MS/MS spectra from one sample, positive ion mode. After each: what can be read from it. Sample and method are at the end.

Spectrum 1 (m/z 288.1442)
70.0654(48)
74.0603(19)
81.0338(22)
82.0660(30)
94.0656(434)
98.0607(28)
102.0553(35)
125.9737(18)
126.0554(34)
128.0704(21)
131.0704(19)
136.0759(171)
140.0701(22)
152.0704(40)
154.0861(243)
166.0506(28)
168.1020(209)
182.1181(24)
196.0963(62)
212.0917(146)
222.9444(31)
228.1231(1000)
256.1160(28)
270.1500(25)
C13H22NO6+; most likely C13H21NO6 as [M+H]+. No structure assigned. RT 136 s.
Assigned peaks: 70.0654 C4H8N+; 94.0656 C6H8N+; 136.0759 C8H10NO+; 152.0704 C8H10NO2+; 154.0861 C8H12NO2+; 168.1020 C9H14NO2+; 196.0963 C10H14NO3+; 212.0917 C10H14NO4+; 228.1231 C11H18NO4+

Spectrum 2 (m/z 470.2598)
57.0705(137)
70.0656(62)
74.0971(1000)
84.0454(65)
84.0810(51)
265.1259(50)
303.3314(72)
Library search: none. No formula scored well. Small ions: 84.0810 C5H10N+, 70.0656 C4H8N+. RT 135 s.

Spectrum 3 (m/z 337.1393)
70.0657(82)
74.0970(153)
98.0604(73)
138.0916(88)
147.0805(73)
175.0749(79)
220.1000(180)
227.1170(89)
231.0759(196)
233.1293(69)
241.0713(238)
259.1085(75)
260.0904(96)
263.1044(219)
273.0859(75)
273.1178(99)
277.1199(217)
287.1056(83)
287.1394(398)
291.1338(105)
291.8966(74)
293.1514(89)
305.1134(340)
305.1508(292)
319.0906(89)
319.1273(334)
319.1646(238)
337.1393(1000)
C16H21N2O6+; most likely C16H20N2O6 as [M+H]+. No structure assigned. RT 132 s.

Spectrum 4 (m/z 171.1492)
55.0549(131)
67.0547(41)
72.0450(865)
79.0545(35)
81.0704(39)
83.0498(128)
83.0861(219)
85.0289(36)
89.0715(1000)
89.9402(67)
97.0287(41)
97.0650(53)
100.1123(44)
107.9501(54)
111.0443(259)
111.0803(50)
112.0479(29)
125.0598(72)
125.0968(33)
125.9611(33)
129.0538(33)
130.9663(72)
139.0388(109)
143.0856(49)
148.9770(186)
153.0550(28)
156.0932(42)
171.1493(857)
Tentatively 3-Cyclohexyl-1,1-dimethylurea, CN(C)C(=O)NC1CCCCC1 (C9H18N2O, [M+H]+). RT 136 s.
Assigned peaks: 55.0549 C4H7+; 67.0547 C5H7+; 72.0450 C3H6NO+; 83.0498 C5H7O+; 83.0861 C6H11+; 89.0715 C3H9N2O+; 97.0650 C6H9O+; 100.1123 C6H14N+; 111.0803 C7H11O+; 171.1493 precursor
Structure candidates for C9H18N2O [M+H]+, most likely first: 3-Cyclohexyl-1,1-dimethylurea, CN(C)C(=O)NC1CCCCC1 (0.61); none of these (0.39)

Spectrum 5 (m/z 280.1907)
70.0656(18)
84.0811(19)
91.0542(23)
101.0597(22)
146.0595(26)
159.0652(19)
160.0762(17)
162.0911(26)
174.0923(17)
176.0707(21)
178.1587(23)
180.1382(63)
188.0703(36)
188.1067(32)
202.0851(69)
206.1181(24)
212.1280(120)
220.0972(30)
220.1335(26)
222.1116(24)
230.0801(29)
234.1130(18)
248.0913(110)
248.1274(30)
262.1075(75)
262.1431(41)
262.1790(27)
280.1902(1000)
Tentative composition C16H26NO3+. RT 135 s.

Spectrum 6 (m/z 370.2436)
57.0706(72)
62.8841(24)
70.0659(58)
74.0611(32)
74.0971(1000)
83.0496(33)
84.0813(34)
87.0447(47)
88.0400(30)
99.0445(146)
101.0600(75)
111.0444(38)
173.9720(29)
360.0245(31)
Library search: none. No formula scored well. Small ions: 101.0600 C5H9O2+, 99.0445 C5H7O2+. RT 137 s.

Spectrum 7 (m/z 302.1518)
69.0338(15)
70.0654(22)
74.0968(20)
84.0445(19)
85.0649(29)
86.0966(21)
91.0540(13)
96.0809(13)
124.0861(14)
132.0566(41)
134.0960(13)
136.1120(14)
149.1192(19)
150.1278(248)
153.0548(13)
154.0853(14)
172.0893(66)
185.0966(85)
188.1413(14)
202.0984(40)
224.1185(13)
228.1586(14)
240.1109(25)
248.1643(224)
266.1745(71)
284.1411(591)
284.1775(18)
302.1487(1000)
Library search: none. Ranked ion formulas (unconfirmed): C15H25ClNO3+ (score 0.18, explains 74%). Precursor loses H2O to 284.1411. Small ions: 150.1278 C10H16N+. RT 138 s.

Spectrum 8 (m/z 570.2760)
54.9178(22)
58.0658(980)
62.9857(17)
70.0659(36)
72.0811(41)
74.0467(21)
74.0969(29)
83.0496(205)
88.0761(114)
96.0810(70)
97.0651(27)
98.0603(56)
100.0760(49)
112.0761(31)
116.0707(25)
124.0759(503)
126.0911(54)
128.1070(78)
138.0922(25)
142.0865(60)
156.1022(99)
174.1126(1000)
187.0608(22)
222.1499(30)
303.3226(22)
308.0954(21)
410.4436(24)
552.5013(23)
Tentative composition C24H44NO14+. RT 137 s.
Assigned peaks: 58.0658 C3H8N+; 72.0811 C4H10N+; 83.0496 C5H7O+; 88.0761 C4H10NO+; 96.0810 C6H10N+; 98.0603 C5H8NO+; 100.0760 C5H10NO+; 124.0759 C7H10NO+; 126.0911 C7H12NO+; 128.1070 C7H14NO+; 142.0865 C7H12NO2+; 156.1022 C8H14NO2+; 174.1126 C8H16NO3+

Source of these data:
Source given for the study: environmental samples
Mass spectrometer: Q Exactive HF
Preparation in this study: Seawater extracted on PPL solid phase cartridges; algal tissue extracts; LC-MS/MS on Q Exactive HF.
Extract: PPL solid phase extraction
Water position: Benthos
Material: seawater dissolved organic matter
Setting: kelp forest site 1
Title: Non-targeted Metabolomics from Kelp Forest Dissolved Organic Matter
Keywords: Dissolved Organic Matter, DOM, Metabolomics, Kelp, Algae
